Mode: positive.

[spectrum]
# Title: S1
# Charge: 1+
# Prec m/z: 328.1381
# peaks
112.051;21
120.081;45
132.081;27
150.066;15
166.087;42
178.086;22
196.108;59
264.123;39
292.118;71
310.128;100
Precursor loses H2O to 310.128, 2 H2O to 292.118. Low-mass fragments fit 166.087 C9H12NO2+, 132.081 C9H10N+, 120.081 C8H10N+, 112.051 C4H6N3O+. Ranked ion formulas (unconfirmed): C14H19N5NaO3+ 0.15. It comes off at 0.4 min.

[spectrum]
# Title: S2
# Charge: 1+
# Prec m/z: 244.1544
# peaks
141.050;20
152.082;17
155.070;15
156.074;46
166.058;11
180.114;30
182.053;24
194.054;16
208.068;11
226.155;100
Ion formula probably C12H22NO4+. The call may need more than this one scan. Some main peaks are unassigned, so the spectrum may be mixed. It comes off at 1.0 min.

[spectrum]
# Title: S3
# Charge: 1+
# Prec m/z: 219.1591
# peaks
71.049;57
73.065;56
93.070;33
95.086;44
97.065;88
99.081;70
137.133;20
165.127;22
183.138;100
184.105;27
Likely formula C11H22O4 ([M+H]+, ion C11H23O4+). Confidence 0.90. It comes off at 2.1 min.
Peak formulas, by exact mass: m/z 183.138 C11H19O2+ (2 H2O lost); m/z 165.127 C11H17O+ (3 H2O lost); m/z 137.133 C10H17+ (CH6O4 lost); m/z 99.081 C6H11O+; m/z 97.065 C6H9O+; m/z 95.086 C7H11+; m/z 93.070 C7H9+; m/z 73.065 C4H9O+; m/z 71.049 C4H7O+

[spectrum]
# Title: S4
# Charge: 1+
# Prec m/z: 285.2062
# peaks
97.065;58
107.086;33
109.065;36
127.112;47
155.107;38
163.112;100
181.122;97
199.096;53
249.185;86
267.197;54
Precursor loses 2 H2O to 249.185. Low-mass fragments fit 155.107 C9H15O2+, 127.112 C8H15O+, 109.065 C7H9O+, 107.086 C8H11+, 97.065 C6H9O+. It comes off at 3.0 min.

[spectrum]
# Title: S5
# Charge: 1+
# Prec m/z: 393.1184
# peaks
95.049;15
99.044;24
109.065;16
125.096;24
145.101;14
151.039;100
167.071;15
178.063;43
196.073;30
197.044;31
Likely formula C19H20O9 ([M+H]+, ion C19H21O9+). Confidence 0.74. It comes off at 3.1 min.
Peak formulas, by exact mass: m/z 197.044 C9H9O5+; m/z 196.073 C10H12O4+•; m/z 178.063 C10H10O3+•; m/z 167.071 C9H11O3+; m/z 151.039 C8H7O3+; m/z 145.101 C11H13+; m/z 125.096 C8H13O+; m/z 109.065 C7H9O+; m/z 99.044 C5H7O2+; m/z 95.049 C6H7O+

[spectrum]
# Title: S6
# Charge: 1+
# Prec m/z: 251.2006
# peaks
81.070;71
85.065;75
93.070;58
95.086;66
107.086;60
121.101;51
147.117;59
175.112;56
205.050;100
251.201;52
The ion is C16H27O2+. Confidence 0.99. It comes off at 4.2 min.
Peak formulas, by exact mass: m/z 251.201 C16H27O2+ precursor; m/z 147.117 C11H15+; m/z 121.101 C9H13+; m/z 107.086 C8H11+; m/z 95.086 C7H11+; m/z 93.070 C7H9+; m/z 85.065 C5H9O+; m/z 81.070 C6H9+

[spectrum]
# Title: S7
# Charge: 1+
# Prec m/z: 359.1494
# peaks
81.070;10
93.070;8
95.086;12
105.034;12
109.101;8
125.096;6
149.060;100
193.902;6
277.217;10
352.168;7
Tentatively Triethylene glycol dibenzoate, O=C(OCCOCCOCCOC(=O)c1ccccc1)c1ccccc1 (C20H22O6, [M+H]+). Likely class: Benzene and substituted derivatives. Confidence 0.58. It comes off at 5.0 min.
Possible structures for C20H22O6 [M+H]+ (probability): Triethylene glycol dibenzoate, O=C(OCCOCCOCCOC(=O)c1ccccc1)c1ccccc1: 0.58; none of these: 0.42
Peak formulas, by exact mass: m/z 149.060 C9H9O2+; m/z 125.096 C8H13O+; m/z 109.101 C8H13+; m/z 105.034 C7H5O+; m/z 95.086 C7H11+; m/z 93.070 C7H9+; m/z 81.070 C6H9+

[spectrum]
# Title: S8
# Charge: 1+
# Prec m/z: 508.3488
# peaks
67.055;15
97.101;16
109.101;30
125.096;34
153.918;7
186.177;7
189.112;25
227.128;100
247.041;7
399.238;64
Ion formula probably C25H50NO9+. Confidence 0.62. It comes off at 5.0 min.
Peak formulas, by exact mass: m/z 227.128 C12H19O4+; m/z 189.112 C9H17O4+; m/z 125.096 C8H13O+; m/z 109.101 C8H13+; m/z 97.101 C7H13+; m/z 67.055 C5H7+

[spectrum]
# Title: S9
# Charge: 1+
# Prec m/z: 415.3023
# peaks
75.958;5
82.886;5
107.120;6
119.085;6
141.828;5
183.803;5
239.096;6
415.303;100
Ion formula probably C21H44NaO6+. This ion alone may not settle the call. It comes off at 5.6 min.

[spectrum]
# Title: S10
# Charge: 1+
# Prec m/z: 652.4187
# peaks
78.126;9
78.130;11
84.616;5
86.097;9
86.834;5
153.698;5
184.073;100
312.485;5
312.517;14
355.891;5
Ion formula probably C32H63NO10P+. Confidence 0.85. It comes off at 5.7 min.
Peak formulas, by exact mass: m/z 184.073 C5H15NO4P+; m/z 86.097 C5H12N+

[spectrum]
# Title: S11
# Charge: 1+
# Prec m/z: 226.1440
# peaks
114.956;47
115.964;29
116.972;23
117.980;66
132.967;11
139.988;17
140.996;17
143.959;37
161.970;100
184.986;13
Likely inorganic or metal-containing ion. Confidence 0.80. It comes off at 10.2 min.

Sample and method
Organism or sample type: Homo sapiens
Instrument: Q Exactive
Material: skin swab
Project: Pharm vs Control Skin study
MassIVE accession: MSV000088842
